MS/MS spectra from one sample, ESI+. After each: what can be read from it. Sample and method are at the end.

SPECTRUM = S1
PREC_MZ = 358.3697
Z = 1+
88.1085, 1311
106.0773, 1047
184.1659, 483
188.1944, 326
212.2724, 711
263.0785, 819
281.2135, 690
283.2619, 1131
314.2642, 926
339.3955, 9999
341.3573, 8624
Best ion formula, uncertain: C22H48NO2+. Retention 17.0 min.

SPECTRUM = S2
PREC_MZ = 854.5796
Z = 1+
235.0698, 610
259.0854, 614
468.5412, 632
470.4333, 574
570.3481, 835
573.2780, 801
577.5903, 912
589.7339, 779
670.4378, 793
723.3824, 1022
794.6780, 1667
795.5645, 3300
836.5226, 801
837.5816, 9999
Best ion formula, uncertain: C43H85NO13P+. This scan alone may not settle the call. Much of the strong signal is not assigned to this ion. Retention 17.0 min.

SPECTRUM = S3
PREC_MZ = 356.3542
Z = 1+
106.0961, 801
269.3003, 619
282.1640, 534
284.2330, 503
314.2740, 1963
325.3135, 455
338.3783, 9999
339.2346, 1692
Composition C22H46NO2+; not identified further. Much of the strong signal is not assigned to this ion. Retention 17.4 min.

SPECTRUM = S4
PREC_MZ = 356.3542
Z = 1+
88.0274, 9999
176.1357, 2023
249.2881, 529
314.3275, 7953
Composition C22H46NO2+; not identified further. Much of the strong signal is not assigned to this ion. Retention 16.9 min.

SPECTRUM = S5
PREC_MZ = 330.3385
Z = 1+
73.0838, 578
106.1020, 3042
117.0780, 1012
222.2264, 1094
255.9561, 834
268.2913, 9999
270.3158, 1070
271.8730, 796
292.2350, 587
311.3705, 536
Best ion formula, uncertain: C20H44NO2+. Much of the strong signal is not assigned to this ion. Retention 16.9 min.

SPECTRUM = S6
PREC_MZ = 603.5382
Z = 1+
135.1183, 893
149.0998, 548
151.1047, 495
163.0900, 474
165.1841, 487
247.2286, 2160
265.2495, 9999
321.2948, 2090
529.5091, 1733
Best ion formula, uncertain: C39H71O4+. Much of the strong signal is not assigned to this ion. Retention 17.1 min.

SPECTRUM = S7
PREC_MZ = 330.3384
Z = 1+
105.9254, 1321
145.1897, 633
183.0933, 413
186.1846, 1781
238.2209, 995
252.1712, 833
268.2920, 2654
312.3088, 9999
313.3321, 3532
Best ion formula, uncertain: C20H44NO2+. Much of the strong signal is not assigned to this ion. Retention 17.0 min.

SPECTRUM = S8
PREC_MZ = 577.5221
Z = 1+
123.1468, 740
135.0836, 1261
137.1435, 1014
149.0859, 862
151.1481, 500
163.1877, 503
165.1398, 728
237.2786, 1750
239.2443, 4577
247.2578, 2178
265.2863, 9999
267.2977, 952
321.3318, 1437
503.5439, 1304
Best ion formula, uncertain: C37H69O4+. This scan alone may not settle the call. Much of the strong signal is not assigned to this ion. Retention 17.0 min.

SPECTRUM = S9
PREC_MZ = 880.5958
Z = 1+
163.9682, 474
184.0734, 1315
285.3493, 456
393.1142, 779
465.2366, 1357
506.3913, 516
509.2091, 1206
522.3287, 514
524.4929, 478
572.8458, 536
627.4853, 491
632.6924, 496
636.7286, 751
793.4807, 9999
Best ion formula, uncertain: C45H87NO13P+. This scan alone may not settle the call. Retention 17.2 min.

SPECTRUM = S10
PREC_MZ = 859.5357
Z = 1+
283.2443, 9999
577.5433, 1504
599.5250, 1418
Best ion formula, uncertain: C43H81NaO13P+. This scan alone may not settle the call. Confidence 0.70. Retention 16.9 min.
Annotated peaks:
m/z 283.2443 C21H31+

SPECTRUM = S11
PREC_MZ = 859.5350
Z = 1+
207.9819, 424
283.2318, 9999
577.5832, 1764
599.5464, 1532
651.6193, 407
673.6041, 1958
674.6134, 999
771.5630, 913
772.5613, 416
Best ion formula, uncertain: C43H81NaO13P+. This scan alone may not settle the call. Much of the strong signal is not assigned to this ion. Retention 17.0 min.

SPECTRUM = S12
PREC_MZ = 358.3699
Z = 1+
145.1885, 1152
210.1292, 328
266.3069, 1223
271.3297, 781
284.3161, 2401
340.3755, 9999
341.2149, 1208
Best ion formula, uncertain: C22H48NO2+. Much of the strong signal is not assigned to this ion. Retention 17.5 min.

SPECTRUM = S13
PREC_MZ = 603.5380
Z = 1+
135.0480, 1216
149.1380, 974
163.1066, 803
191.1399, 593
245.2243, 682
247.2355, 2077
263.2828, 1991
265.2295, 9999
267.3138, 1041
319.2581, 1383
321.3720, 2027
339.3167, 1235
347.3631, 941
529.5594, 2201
Best ion formula, uncertain: C39H71O4+. Much of the strong signal is not assigned to this ion. Retention 17.4 min.

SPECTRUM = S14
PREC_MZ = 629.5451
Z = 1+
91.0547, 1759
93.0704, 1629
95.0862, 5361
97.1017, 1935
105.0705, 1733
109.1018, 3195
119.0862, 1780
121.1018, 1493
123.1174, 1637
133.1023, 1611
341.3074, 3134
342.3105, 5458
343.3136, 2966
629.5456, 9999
Low-mass fragments fit 133.1023 C10H13+, 123.1174 C9H15+, 121.1018 C9H13+, 119.0862 C9H11+, 109.1018 C8H13+, 105.0705 C8H9+, 97.1017 C7H13+, 95.0862 C7H11+, 93.0704 C7H9+, 91.0547 C7H7+. Commonly read as 91.0547 (benzyl or tropylium), though other structures fit. No formula scored well. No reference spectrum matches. Retention 17.3 min.

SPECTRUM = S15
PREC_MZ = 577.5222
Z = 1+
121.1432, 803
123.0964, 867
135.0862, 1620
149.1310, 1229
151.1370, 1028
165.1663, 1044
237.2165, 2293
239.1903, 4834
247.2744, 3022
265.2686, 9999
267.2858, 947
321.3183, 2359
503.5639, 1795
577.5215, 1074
Best ion formula, uncertain: C37H69O4+. Much of the strong signal is not assigned to this ion. Retention 17.2 min.

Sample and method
Sample origin: Homo sapiens
Instrument: LTQ Orbitrap Velos
Preparation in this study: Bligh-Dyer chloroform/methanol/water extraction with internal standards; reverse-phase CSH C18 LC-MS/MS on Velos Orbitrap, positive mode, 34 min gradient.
Sample: material: cells; time: 48 h; strain: HEK293T; treatment: viral protein E plasmid
Dataset: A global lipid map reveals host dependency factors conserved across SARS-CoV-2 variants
